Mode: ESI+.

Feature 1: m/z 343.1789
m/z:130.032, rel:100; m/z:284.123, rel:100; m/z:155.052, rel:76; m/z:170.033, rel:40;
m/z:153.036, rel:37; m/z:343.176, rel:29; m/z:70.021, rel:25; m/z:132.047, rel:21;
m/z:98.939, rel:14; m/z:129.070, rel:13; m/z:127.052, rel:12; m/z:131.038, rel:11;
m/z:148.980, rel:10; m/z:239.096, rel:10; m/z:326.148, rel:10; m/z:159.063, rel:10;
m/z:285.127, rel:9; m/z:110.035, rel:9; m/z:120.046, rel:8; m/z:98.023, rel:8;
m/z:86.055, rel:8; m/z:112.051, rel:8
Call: Low-mass fragments fit 129.070 C10H9+, 110.035 C4H4N3O+, 98.023 C4H4NO2+. No confident formula. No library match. Elutes at 1.1 min.

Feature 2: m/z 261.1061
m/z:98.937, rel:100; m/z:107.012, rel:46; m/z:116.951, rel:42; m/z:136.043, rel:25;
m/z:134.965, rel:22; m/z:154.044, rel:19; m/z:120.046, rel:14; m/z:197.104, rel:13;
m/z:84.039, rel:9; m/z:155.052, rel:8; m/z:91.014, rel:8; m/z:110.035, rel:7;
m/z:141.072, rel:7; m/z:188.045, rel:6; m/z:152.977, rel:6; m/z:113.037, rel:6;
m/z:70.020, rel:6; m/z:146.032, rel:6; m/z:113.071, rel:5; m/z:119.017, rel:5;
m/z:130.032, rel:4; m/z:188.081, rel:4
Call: Low-mass fragments fit 113.071 C5H9N2O+, 110.035 C4H4N3O+. No confident formula. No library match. Elutes at 1.2 min.

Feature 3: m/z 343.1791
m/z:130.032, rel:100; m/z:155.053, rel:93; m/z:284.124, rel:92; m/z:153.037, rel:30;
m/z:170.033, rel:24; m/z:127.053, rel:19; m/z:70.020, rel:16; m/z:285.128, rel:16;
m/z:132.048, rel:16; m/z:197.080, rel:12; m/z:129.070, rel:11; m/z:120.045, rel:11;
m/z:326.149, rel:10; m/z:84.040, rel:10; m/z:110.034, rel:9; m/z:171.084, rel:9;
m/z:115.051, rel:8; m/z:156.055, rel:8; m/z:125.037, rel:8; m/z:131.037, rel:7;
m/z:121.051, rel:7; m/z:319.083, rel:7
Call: Low-mass fragments fit 129.070 C10H9+, 110.034 C4H4N3O+. No confident formula. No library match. Elutes at 1.1 min.

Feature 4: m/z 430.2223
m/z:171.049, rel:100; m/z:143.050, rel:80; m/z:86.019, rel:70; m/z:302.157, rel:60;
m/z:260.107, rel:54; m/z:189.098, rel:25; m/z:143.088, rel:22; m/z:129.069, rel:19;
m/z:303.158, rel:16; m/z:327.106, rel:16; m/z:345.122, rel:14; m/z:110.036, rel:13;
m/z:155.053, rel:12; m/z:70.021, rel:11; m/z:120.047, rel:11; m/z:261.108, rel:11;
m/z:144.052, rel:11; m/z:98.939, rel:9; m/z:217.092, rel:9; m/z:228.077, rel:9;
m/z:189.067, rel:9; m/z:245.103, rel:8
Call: No confident formula. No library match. Elutes at 1.2 min.

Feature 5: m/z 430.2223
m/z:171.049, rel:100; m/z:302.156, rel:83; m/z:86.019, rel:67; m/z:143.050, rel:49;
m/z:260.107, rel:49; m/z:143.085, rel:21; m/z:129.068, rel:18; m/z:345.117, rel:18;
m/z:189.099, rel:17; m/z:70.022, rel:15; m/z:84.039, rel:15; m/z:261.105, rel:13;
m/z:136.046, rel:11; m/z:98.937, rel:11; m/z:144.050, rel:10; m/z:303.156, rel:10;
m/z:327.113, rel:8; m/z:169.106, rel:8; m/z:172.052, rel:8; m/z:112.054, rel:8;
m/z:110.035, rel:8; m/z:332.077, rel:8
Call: Low-mass fragments fit 143.085 C11H11+, 110.035 C4H4N3O+. No confident formula. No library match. Elutes at 1.2 min.

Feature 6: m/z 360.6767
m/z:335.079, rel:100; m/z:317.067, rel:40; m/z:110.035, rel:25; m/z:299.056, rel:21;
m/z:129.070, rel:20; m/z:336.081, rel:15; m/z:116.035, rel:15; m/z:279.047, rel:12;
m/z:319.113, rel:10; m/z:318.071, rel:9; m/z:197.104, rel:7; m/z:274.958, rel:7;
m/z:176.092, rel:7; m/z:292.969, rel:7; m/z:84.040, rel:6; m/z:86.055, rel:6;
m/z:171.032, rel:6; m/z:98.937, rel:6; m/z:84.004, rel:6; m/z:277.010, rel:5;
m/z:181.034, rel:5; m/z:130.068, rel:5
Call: Low-mass fragments fit 129.070 C10H9+, 110.035 C4H4N3O+. No confident formula. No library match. Elutes at 1.4 min.

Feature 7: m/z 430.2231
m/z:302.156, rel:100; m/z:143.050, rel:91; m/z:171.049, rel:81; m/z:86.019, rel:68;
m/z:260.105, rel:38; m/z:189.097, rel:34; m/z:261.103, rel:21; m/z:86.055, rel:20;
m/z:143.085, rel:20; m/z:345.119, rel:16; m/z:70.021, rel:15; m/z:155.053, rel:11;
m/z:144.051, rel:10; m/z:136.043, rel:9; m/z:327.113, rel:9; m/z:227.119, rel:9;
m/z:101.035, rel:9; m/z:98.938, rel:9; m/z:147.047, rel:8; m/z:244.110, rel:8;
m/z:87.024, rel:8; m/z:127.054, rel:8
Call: Low-mass fragments fit 143.085 C11H11+, 127.054 C10H7+, 101.035 C3H5N2O2+. No confident formula. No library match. Elutes at 1.2 min.

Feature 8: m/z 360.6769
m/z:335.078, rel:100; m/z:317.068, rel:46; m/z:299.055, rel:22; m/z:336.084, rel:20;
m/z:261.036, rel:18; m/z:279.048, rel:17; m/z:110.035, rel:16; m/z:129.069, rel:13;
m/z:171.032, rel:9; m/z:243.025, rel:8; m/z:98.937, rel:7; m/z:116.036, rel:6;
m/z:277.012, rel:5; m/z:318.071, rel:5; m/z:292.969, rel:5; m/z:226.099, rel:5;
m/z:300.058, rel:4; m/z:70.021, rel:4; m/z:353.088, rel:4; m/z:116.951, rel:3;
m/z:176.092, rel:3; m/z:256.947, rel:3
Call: Low-mass fragments fit 129.069 C10H9+, 110.035 C4H4N3O+. No confident formula. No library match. Elutes at 1.3 min.

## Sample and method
Source: Paenibacillus
MS platform: impact HD
Sample: time: 96 h; treatment: no additive; material: bacterial culture extract; medium: BHI
Project: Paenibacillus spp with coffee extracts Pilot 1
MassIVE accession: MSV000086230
